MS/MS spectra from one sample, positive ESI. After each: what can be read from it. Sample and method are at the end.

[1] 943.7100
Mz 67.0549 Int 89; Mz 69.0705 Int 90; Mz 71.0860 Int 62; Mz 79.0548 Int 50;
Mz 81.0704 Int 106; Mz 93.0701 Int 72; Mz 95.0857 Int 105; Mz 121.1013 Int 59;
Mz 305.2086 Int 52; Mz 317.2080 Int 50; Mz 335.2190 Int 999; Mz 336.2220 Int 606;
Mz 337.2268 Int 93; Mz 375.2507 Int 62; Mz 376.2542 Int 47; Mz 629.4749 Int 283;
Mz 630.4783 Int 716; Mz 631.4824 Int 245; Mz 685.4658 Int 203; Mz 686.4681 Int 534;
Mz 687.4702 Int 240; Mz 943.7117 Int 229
Best ion formula, uncertain: C55H98NaO10+. The selected precursor is its M+2 isotope peak. Retention 9.3 min.

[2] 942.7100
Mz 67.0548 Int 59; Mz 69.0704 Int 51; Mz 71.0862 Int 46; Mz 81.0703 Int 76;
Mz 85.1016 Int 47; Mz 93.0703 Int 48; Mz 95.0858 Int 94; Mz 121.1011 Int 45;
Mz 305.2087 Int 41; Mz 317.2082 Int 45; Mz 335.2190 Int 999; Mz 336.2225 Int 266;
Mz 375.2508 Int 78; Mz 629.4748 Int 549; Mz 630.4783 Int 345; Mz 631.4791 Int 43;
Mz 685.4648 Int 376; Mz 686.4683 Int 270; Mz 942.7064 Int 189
Best ion formula, uncertain: C55H98NaO10+. Retention 9.4 min.

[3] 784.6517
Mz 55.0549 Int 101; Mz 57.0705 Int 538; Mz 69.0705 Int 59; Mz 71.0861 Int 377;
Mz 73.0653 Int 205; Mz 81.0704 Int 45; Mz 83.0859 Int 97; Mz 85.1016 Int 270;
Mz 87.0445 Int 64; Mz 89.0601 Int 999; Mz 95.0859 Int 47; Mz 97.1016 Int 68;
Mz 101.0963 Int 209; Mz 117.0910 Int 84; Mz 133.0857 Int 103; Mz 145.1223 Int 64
Low-mass fragments fit 101.0963 C6H13O+, 97.1016 C7H13+, 89.0601 C4H9O2+, 87.0445 C4H7O2+, 85.1016 C6H13+, 83.0859 C6H11+, 73.0653 C4H9O+, 71.0861 C5H11+, 69.0705 C5H9+, 57.0705 C4H9+, 55.0549 C4H7+. Commonly read as 89.0601 (polyethylene glycol unit), though other structures fit. Retention 9.4 min.

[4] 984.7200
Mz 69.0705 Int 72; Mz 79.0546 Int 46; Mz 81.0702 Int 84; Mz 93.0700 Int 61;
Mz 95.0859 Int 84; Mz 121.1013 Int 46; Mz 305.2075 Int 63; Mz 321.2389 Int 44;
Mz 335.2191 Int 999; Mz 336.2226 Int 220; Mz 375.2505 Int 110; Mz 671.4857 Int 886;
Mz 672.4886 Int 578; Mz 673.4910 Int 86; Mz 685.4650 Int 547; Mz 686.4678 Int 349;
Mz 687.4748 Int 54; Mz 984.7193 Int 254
Best ion formula, uncertain: C57H100NaO11+. Retention 9.4 min.

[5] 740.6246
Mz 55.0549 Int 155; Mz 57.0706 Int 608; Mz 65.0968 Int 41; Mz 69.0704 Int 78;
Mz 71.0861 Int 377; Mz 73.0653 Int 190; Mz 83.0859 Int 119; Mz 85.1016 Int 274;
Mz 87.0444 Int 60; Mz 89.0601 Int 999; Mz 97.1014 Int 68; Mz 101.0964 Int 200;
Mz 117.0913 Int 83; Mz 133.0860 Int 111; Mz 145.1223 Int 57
Low-mass fragments fit 117.0913 C6H13O2+, 101.0964 C6H13O+, 97.1014 C7H13+, 89.0601 C4H9O2+, 87.0444 C4H7O2+, 85.1016 C6H13+, 83.0859 C6H11+, 73.0653 C4H9O+, 71.0861 C5H11+, 69.0704 C5H9+, 57.0706 C4H9+, 55.0549 C4H7+. Commonly read as 89.0601 (polyethylene glycol unit), though other structures fit. Retention 9.4 min.

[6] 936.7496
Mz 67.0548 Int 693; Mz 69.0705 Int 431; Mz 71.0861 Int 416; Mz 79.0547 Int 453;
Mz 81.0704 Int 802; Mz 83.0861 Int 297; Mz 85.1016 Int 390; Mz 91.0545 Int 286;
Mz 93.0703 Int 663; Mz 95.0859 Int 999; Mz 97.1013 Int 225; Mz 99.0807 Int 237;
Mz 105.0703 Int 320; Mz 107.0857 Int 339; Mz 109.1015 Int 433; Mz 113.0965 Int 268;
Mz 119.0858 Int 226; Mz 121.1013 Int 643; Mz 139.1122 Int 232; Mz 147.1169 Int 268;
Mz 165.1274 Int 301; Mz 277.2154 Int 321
Low-mass fragments fit 147.1169 C11H15+, 139.1122 C9H15O+, 121.1013 C9H13+, 119.0858 C9H11+, 113.0965 C7H13O+, 109.1015 C8H13+, 107.0857 C8H11+, 105.0703 C8H9+, 99.0807 C6H11O+, 97.1013 C7H13+, 95.0859 C7H11+, 93.0703 C7H9+, 91.0545 C7H7+, 85.1016 C6H13+, 83.0861 C6H11+, 81.0704 C6H9+, 79.0547 C6H7+, 71.0861 C5H11+, 69.0705 C5H9+, 67.0548 C5H7+. Commonly read as 91.0545 (benzyl or tropylium), though other structures fit. Retention 9.4 min.

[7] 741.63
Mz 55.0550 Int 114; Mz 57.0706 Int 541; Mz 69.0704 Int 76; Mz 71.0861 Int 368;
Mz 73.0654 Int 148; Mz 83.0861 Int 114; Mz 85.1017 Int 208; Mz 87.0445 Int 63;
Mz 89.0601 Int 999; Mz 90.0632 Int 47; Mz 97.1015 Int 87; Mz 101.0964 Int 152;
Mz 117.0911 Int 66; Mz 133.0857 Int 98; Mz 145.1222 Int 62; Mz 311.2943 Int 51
Best ion formula, uncertain: C40H86NO10+. The selected precursor is its M+1 isotope peak. (p = 0.68). Retention 9.4 min.

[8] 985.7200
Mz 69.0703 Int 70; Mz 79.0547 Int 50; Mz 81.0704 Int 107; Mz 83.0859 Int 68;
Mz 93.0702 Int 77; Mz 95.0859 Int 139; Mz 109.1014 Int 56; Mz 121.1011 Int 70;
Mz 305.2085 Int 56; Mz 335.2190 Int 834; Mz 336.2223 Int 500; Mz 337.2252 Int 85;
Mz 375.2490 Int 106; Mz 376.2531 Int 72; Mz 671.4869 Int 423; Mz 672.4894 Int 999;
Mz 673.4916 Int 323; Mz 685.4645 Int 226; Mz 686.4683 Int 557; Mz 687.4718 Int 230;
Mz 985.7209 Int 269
Best ion formula, uncertain: C57H100NaO11+. The selected precursor is its M+2 isotope peak. Retention 9.4 min.

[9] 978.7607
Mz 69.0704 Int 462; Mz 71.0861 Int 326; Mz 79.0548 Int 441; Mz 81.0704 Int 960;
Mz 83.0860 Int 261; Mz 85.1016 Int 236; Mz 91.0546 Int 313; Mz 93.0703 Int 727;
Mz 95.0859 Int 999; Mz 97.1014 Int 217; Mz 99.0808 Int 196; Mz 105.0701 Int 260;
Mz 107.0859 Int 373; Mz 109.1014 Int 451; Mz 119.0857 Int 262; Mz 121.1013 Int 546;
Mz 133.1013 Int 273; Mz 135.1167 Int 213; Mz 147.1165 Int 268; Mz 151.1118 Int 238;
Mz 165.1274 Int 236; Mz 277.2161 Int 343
Low-mass fragments fit 151.1118 C10H15O+, 147.1165 C11H15+, 135.1167 C10H15+, 133.1013 C10H13+, 121.1013 C9H13+, 119.0857 C9H11+, 109.1014 C8H13+, 107.0859 C8H11+, 105.0701 C8H9+, 99.0808 C6H11O+, 97.1014 C7H13+, 95.0859 C7H11+, 93.0703 C7H9+, 91.0546 C7H7+, 85.1016 C6H13+, 83.0860 C6H11+, 81.0704 C6H9+, 79.0548 C6H7+, 71.0861 C5H11+, 69.0704 C5H9+. Commonly read as 91.0546 (benzyl or tropylium), though other structures fit. Retention 9.5 min.

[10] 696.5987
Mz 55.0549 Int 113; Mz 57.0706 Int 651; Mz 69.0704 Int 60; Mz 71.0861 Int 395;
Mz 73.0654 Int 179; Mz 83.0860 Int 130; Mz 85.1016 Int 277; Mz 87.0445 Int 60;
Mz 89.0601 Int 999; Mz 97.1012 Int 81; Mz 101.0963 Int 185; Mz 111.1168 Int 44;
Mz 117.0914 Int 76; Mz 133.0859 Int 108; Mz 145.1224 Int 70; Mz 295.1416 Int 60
Low-mass fragments fit 145.1224 C8H17O2+, 117.0914 C6H13O2+, 101.0963 C6H13O+, 97.1012 C7H13+, 89.0601 C4H9O2+, 87.0445 C4H7O2+, 85.1016 C6H13+, 83.0860 C6H11+, 73.0654 C4H9O+, 71.0861 C5H11+, 69.0704 C5H9+, 57.0706 C4H9+, 55.0549 C4H7+. Commonly read as 89.0601 (polyethylene glycol unit), though other structures fit. Retention 9.5 min.

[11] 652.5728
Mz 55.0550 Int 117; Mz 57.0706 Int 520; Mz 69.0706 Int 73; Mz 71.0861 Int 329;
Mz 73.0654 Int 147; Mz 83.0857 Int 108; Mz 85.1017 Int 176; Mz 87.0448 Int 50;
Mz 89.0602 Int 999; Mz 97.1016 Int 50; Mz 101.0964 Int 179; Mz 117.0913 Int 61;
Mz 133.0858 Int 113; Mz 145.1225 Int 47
Low-mass fragments fit 117.0913 C6H13O2+, 101.0964 C6H13O+, 97.1016 C7H13+, 89.0602 C4H9O2+, 87.0448 C4H7O2+, 85.1017 C6H13+, 83.0857 C6H11+, 73.0654 C4H9O+, 71.0861 C5H11+, 69.0706 C5H9+, 57.0706 C4H9+, 55.0550 C4H7+. Commonly read as 89.0602 (polyethylene glycol unit), though other structures fit. Retention 9.5 min.

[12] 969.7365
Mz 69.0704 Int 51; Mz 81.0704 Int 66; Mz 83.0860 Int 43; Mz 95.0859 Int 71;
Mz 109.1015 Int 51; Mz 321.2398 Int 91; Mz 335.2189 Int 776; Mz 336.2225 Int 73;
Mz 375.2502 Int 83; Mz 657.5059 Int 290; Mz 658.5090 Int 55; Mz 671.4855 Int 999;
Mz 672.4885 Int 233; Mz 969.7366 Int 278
Low-mass fragments fit 109.1015 C8H13+, 95.0859 C7H11+, 81.0704 C6H9+, 69.0704 C5H9+. Retention 9.5 min.

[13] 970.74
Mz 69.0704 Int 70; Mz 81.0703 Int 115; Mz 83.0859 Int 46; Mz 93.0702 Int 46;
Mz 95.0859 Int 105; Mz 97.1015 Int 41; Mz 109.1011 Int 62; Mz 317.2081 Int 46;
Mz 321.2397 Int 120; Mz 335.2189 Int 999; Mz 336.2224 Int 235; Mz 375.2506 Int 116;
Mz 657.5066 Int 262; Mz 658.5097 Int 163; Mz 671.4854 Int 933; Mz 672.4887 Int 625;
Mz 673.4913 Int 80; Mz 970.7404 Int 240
Best ion formula, uncertain: C57H102NaO10+. Retention 9.5 min.

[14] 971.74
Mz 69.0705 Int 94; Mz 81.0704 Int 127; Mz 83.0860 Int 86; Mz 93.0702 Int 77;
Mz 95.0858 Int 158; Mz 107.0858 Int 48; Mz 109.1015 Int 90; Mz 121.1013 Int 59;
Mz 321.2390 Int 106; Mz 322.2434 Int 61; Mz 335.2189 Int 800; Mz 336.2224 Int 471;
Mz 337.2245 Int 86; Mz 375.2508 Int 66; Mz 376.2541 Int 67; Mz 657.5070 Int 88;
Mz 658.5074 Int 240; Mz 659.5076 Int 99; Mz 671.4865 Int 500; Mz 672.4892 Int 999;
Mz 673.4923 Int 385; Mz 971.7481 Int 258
Best ion formula, uncertain: C57H102NaO10+. The selected precursor is its M+2 isotope peak. (p = 0.75). Retention 9.5 min.

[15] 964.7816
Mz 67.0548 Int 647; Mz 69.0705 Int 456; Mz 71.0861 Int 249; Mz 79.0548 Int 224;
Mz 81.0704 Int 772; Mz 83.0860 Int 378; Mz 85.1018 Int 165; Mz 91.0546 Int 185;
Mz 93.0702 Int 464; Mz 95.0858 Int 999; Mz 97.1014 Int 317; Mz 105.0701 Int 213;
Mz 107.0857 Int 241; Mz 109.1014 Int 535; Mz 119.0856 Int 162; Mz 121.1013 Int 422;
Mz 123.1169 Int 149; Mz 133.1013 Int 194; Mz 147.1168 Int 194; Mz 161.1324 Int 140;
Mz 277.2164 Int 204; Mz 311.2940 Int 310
Low-mass fragments fit 161.1324 C12H17+, 147.1168 C11H15+, 133.1013 C10H13+, 123.1169 C9H15+, 121.1013 C9H13+, 119.0856 C9H11+, 109.1014 C8H13+, 107.0857 C8H11+, 105.0701 C8H9+, 97.1014 C7H13+, 95.0858 C7H11+, 93.0702 C7H9+, 91.0546 C7H7+, 85.1018 C6H13+, 83.0860 C6H11+, 81.0704 C6H9+, 79.0548 C6H7+, 71.0861 C5H11+, 69.0705 C5H9+, 67.0548 C5H7+. Commonly read as 91.0546 (benzyl or tropylium), though other structures fit. Retention 9.5 min.

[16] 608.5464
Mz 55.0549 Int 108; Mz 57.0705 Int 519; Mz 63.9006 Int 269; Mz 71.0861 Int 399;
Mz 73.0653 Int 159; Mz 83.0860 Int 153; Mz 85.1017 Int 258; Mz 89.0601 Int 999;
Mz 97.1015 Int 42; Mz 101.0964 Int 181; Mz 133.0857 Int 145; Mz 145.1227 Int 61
Low-mass fragments fit 145.1227 C8H17O2+, 101.0964 C6H13O+, 89.0601 C4H9O2+, 85.1017 C6H13+, 83.0860 C6H11+, 73.0653 C4H9O+, 71.0861 C5H11+, 57.0705 C4H9+, 55.0549 C4H7+. Commonly read as 89.0601 (polyethylene glycol unit), though other structures fit. Retention 9.6 min.

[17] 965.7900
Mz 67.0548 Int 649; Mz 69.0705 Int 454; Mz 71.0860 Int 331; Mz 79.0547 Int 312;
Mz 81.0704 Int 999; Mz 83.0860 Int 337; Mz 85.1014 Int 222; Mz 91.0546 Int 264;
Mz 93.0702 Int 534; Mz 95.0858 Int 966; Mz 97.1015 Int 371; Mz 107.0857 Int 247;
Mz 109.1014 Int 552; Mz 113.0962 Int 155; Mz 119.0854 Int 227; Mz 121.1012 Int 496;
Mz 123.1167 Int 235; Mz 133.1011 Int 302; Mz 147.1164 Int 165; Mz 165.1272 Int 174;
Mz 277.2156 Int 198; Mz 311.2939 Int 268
Low-mass fragments fit 147.1164 C11H15+, 133.1011 C10H13+, 123.1167 C9H15+, 121.1012 C9H13+, 119.0854 C9H11+, 113.0962 C7H13O+, 109.1014 C8H13+, 107.0857 C8H11+, 97.1015 C7H13+, 95.0858 C7H11+, 93.0702 C7H9+, 91.0546 C7H7+, 85.1014 C6H13+, 83.0860 C6H11+, 81.0704 C6H9+, 79.0547 C6H7+, 71.0860 C5H11+, 69.0705 C5H9+, 67.0548 C5H7+. Commonly read as 91.0546 (benzyl or tropylium), though other structures fit. Retention 9.6 min.

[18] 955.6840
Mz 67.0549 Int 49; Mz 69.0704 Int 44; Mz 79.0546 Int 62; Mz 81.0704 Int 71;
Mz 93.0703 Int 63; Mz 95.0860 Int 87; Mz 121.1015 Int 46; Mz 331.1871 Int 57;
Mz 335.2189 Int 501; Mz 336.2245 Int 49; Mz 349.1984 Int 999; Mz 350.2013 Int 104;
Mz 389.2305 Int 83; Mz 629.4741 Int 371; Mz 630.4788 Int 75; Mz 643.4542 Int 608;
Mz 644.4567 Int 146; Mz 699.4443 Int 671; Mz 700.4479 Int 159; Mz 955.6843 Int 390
Low-mass fragments fit 95.0860 C7H11+, 93.0703 C7H9+, 81.0704 C6H9+, 79.0546 C6H7+. Retention 9.6 min.

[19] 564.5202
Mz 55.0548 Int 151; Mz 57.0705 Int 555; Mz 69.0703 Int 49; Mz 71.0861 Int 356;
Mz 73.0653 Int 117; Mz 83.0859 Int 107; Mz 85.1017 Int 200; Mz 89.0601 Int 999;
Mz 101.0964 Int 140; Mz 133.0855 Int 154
Low-mass fragments fit 101.0964 C6H13O+, 89.0601 C4H9O2+, 85.1017 C6H13+, 83.0859 C6H11+, 73.0653 C4H9O+, 71.0861 C5H11+, 57.0705 C4H9+, 55.0548 C4H7+. Commonly read as 89.0601 (polyethylene glycol unit), though other structures fit. Retention 9.6 min.

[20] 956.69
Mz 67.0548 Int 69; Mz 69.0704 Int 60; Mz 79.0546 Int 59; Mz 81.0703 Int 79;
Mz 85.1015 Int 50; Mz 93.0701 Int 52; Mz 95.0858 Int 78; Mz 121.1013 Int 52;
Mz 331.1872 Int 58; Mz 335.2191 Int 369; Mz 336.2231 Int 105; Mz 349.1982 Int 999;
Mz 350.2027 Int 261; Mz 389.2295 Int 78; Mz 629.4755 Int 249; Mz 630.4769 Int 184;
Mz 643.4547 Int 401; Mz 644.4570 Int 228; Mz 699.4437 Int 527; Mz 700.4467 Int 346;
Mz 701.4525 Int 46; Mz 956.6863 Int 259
Low-mass fragments fit 121.1013 C9H13+, 95.0858 C7H11+, 93.0701 C7H9+, 85.1015 C6H13+, 81.0703 C6H9+, 79.0546 C6H7+, 69.0704 C5H9+, 67.0548 C5H7+. Retention 9.7 min.

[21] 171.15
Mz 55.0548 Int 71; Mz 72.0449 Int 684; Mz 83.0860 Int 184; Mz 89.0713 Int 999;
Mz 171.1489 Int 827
Low-mass fragments fit 89.0713 C3H9N2O+, 83.0860 C6H11+, 72.0449 C3H6NO+, 55.0548 C4H7+. Retention 9.7 min.

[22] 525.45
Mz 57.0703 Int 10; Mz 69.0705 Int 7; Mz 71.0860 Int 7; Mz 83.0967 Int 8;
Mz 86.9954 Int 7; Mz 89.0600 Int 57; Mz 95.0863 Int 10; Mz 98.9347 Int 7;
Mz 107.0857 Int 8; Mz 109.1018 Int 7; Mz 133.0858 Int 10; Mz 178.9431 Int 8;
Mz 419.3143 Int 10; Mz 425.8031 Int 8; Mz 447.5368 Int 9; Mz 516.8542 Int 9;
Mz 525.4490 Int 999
Low-mass fragments fit 109.1018 C8H13+, 107.0857 C8H11+, 95.0863 C7H11+, 89.0600 C4H9O2+, 71.0860 C5H11+, 69.0705 C5H9+, 57.0703 C4H9+. Commonly read as 89.0600 (polyethylene glycol unit), though other structures fit. Retention 9.7 min.

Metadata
Sample origin: Euphorbiaceae
MS platform: Q-Exactive Plus
Preparation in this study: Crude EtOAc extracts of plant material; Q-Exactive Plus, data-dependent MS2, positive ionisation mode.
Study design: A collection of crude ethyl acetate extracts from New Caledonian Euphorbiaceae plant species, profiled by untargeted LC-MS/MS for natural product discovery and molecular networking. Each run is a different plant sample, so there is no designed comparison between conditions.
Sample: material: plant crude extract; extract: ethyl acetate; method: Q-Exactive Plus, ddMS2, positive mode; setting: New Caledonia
Title: New Caledonian Euphorbiaceae part1
